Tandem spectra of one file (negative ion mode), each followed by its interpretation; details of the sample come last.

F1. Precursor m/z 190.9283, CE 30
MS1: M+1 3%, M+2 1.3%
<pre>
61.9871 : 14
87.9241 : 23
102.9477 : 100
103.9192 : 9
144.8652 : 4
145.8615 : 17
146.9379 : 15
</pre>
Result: Reads as inorganic or metal-containing ion. Estimated probability 0.80. tR 1.5 min.

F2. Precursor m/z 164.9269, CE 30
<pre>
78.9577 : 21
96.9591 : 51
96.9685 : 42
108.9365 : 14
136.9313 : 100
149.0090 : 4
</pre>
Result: Reads as inorganic or metal-containing ion. Estimated probability 0.80. The spectrum may be mixed. tR 1.5 min.

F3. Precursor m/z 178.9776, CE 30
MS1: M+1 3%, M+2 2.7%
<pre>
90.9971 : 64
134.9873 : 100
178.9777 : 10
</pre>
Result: Reads as inorganic or metal-containing ion. This scan alone may not settle the call. Estimated probability 0.78. tR 1.5 min.

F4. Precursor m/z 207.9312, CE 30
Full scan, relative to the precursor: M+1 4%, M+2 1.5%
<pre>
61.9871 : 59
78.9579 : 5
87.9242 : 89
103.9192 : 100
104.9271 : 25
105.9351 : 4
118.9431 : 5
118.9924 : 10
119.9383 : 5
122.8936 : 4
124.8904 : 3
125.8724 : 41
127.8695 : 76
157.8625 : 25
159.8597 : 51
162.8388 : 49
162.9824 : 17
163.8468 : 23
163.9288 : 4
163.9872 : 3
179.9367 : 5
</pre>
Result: Reads as inorganic or metal-containing ion. Estimated probability 0.80. tR 1.5 min.

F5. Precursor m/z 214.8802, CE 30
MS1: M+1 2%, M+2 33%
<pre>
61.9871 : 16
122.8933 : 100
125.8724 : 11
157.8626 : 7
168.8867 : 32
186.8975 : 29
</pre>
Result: Reads as inorganic or metal-containing ion. Estimated probability 0.80. tR 1.5 min.

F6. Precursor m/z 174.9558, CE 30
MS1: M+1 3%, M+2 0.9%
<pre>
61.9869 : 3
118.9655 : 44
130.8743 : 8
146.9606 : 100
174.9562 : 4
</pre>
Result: Reads as inorganic or metal-containing ion. Estimated probability 0.80. tR 1.5 min.

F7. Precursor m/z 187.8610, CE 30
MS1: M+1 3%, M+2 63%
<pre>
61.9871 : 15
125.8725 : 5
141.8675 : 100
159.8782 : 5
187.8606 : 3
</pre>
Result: Reads as inorganic or metal-containing ion. Estimated probability 0.80. tR 1.5 min.

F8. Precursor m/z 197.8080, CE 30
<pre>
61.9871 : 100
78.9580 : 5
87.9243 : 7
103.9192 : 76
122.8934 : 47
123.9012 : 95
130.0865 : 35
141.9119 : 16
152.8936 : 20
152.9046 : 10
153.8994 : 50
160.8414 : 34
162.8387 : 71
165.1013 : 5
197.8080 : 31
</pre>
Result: Reads as inorganic or metal-containing ion. Estimated probability 0.80. The spectrum may be mixed. tR 1.5 min.

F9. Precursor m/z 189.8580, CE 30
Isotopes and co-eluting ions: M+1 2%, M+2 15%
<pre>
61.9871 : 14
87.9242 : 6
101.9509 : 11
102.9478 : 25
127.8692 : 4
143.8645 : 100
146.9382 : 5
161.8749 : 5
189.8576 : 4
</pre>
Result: Reads as inorganic or metal-containing ion. Estimated probability 0.80. tR 1.5 min.

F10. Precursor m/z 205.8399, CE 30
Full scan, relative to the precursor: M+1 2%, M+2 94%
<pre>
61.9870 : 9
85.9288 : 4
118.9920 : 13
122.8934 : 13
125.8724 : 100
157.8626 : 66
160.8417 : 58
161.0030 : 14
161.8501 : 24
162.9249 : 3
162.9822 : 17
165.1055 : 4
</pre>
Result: Reads as inorganic or metal-containing ion. Estimated probability 0.80. tR 1.5 min.

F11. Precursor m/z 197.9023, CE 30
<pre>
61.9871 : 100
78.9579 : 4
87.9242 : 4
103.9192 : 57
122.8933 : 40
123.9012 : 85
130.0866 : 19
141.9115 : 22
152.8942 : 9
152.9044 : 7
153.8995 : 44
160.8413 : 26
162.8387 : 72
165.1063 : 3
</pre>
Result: Reads as inorganic or metal-containing ion. Estimated probability 0.80. The spectrum may be mixed. tR 1.5 min.

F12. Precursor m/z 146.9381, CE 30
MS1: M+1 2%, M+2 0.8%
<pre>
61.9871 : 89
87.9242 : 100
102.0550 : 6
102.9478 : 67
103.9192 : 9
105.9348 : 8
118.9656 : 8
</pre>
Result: Reads as inorganic or metal-containing ion. Estimated probability 0.80. tR 1.5 min.

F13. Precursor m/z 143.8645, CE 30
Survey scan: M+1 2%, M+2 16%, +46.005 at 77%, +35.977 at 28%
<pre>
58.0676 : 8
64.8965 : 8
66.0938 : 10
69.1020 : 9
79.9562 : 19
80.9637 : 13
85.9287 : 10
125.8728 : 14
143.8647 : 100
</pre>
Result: Reads as inorganic or metal-containing ion. Estimated probability 0.80. tR 1.5 min.

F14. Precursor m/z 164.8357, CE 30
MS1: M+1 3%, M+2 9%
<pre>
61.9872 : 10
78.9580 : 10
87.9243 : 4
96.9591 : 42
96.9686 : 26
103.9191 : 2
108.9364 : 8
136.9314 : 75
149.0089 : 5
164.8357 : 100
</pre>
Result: Reads as inorganic or metal-containing ion. Estimated probability 0.80. tR 1.5 min.

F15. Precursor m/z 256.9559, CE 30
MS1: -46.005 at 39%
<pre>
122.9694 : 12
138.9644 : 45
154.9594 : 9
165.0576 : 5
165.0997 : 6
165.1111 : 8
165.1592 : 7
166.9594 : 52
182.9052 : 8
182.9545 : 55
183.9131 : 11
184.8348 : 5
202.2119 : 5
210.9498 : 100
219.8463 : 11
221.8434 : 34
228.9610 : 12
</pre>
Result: Reads as inorganic or metal-containing ion. Estimated probability 0.80. tR 1.5 min.

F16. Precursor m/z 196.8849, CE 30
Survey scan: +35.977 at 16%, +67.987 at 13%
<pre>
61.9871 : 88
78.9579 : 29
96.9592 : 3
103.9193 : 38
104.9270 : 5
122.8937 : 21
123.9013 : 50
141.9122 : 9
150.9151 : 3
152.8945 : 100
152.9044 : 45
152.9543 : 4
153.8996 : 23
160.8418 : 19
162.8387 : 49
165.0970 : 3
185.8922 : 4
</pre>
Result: Reads as inorganic or metal-containing ion. Estimated probability 0.80. tR 1.5 min.

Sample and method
Instrument: Thermo Q Exactive Orbitrap
Run details: method: negative mode, reversed phase; run type: pooled QC; chromatography: Reversed phase; Acquity UPLC HSS T3 (150 x 2.1mm,1.8um); material: Cultured cells
Project: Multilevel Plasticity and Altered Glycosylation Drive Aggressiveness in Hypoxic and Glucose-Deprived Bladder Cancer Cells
